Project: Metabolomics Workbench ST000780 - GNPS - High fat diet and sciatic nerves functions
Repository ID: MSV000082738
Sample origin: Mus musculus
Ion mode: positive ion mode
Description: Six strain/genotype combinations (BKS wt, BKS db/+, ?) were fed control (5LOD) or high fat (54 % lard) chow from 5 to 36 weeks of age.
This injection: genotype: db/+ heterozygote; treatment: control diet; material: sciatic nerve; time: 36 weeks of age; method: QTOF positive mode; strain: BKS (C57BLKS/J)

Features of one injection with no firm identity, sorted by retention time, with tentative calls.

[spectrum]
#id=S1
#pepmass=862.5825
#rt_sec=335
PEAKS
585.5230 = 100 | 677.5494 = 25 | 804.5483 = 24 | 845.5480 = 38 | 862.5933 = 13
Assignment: Likely the lipid PI O-36:4 (C45H81O12P, [M+NH4]+). A better scan would help confirm this.
Peak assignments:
  585.5230: C39H69O3+
  677.5494: C38H78O7P+ loss of C7H7NO5
  804.5483: C43H81O11P+•

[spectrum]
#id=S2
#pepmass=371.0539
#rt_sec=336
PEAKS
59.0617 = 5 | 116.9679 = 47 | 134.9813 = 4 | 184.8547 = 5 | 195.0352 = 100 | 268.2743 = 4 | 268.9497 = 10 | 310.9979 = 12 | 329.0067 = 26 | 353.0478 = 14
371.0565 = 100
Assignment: Reads as metal adduct ion.

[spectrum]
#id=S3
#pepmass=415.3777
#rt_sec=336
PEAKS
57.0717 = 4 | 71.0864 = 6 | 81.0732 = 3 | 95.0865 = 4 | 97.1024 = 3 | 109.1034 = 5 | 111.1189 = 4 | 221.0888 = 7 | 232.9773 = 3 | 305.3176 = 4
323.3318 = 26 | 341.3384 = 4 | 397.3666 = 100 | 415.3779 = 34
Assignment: Tentatively the lipid MG 22:0 (C25H50O4, [M+H]+). A better scan would help confirm this.
Peak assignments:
  71.0864: C5H11+
  95.0865: C7H11+
  323.3318: C22H43O+ loss of C3H8O3
  397.3666: C25H49O3+ loss of H2O
  415.3779: precursor

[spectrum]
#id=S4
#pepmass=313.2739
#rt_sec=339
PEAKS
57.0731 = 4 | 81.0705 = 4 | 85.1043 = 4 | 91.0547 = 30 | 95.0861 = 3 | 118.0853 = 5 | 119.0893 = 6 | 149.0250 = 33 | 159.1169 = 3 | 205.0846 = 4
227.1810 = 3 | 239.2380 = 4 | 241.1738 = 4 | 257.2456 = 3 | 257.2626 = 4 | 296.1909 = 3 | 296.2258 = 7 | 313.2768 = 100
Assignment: Fragments with one fitting formula: 95.0861 C7H11+, 91.0547 C7H7+, 81.0705 C6H9+. Commonly read as 91.0547 (benzyl or tropylium), though other structures fit.

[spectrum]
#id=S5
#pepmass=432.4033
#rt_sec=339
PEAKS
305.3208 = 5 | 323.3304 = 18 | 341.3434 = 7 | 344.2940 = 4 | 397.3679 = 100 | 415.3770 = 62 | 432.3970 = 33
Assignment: Tentatively the lipid MG 22:0 (C25H50O4, [M+NH4]+).
Peak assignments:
  305.3208: C22H41+ loss of C3H13NO4
  323.3304: C22H43O+ loss of C3H11NO3
  341.3434: C22H45O2+ loss of C3H9NO2
  397.3679: C25H49O3+ loss of H2O + NH3
  415.3770: C25H51O4+ loss of NH3

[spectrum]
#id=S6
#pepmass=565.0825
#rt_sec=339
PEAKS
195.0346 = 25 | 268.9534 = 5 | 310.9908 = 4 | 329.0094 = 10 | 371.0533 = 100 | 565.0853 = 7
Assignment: Tentative formulas, best first: C16H27N2O16P2+ (92% of fragment height).

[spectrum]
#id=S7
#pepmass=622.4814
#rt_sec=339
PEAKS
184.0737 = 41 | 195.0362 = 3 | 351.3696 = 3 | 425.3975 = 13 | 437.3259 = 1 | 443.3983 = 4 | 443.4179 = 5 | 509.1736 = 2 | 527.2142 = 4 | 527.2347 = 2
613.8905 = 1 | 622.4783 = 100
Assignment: Tentatively the lipid PC O-25:0 (C33H68NO7P, [M+H]+). A better scan would help confirm this.
Peak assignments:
  184.0737: C5H15NO4P+
  425.3975: C27H53O3+ loss of C6H16NO4P
  622.4783: precursor

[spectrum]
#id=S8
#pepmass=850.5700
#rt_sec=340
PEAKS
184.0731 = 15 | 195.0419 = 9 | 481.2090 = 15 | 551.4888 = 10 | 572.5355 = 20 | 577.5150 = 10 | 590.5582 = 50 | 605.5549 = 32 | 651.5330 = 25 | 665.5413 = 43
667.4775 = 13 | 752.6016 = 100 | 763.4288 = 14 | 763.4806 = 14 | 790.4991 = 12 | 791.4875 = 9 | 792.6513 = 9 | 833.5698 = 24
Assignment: Likely the lipid SHexCer 38:2;O3 (C44H83NO12S, [M+H]+).
Peak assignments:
  184.0731: C9H12O4+•
  481.2090: C21H37O10S+
  551.4888: C35H67O2S+
  651.5330: C43H71O4+ loss of CH13NO8S
  667.4775: C38H67O9+ loss of C6H17NO3S
  752.6016: C44H82NO8+ loss of H2O4S
  833.5698: C44H83NO11S+•

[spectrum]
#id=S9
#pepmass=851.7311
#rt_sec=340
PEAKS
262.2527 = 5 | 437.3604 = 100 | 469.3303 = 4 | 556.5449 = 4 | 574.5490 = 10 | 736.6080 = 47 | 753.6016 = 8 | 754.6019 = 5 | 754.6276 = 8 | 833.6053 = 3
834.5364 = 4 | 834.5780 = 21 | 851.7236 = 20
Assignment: Tentatively the lipid MG 22:0 (C25H50O4, [2M+Na]+). This ion alone may not settle the call.
Peak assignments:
  437.3604: C25H50NaO4+
  851.7236: precursor

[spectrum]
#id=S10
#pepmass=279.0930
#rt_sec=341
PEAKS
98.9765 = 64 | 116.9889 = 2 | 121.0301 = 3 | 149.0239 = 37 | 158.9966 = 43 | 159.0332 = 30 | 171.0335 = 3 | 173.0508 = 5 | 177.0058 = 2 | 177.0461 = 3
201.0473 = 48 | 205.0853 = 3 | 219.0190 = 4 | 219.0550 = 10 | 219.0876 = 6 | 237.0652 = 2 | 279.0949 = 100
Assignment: Ion formula C18H16OP+; adduct and structure open. Much of the strong signal is not assigned to this ion.

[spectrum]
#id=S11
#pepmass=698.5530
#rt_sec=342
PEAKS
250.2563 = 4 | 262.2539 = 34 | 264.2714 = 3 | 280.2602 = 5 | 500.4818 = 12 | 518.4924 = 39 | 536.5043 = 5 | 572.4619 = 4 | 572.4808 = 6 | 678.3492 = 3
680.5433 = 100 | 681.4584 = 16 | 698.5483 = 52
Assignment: Losses from the precursor: H2O to 680.5433, C6H12O6 to 518.4924.

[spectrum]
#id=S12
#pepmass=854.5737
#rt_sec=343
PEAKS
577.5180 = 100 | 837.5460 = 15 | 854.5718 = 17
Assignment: Best ion formula, uncertain: C43H85NO13P+.
Peak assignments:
  577.5180: C37H69O4+
  837.5460: C43H82O13P+ loss of NH3
  854.5718: precursor

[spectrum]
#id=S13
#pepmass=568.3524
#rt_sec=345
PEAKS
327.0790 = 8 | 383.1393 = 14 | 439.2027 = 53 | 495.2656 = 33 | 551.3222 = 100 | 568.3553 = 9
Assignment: Likely formula C34H47O4P ([M+NH4]+, ion C34H51NO4P+).
Peak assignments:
  327.0790: C18H16O4P+
  383.1393: C22H24O4P+ loss of C12H27N
  439.2027: C26H32O4P+ loss of C8H19N
  495.2656: C30H40O4P+ loss of C4H11N
  568.3553: precursor
Candidates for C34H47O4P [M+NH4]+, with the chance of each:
  bis(2,4-ditert-butylphenyl) phenyl phosphate, CC(C)(C)c1ccc(OP(=O)(Oc2ccccc2)Oc2ccc(C(C)(C)C)cc2C(C)(C)C)c(C(C)(C)C)c1 22%
  CC(C)(C)c1ccc(OP(=O)(Oc2ccc(C(C)(C)C)cc2)Oc2ccc(C(C)(C)C)cc2C(C)(C)C)cc1 (in silico) 12%
  something else 66%

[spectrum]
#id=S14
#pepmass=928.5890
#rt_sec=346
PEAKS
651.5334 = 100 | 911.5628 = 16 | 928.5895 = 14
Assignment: Tentatively the lipid PI 40:6 (C49H83O13P, [M+NH4]+).
Peak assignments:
  911.5628: C49H84O13P+ loss of NH3
  928.5895: precursor

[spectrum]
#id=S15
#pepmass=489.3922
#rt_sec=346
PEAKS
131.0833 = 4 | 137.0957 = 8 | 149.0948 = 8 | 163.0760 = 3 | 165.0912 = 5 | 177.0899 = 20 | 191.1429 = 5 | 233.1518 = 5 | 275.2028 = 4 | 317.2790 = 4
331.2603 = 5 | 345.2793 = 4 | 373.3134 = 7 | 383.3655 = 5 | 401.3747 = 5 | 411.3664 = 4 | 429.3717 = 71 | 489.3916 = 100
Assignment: Best ion formula, uncertain: C31H53O4+.
Peak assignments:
  137.0957: C9H13O+
  163.0760: C10H11O2+
  165.0912: C10H13O2+
  191.1429: C13H19O+
  275.2028: C18H27O2+
  345.2793: C23H37O2+ loss of C8H16O2
  373.3134: C25H41O2+ loss of C6H12O2
  383.3655: C28H47+ loss of C3H6O4
  429.3717: C29H49O2+ loss of C2H4O2
  489.3916: precursor
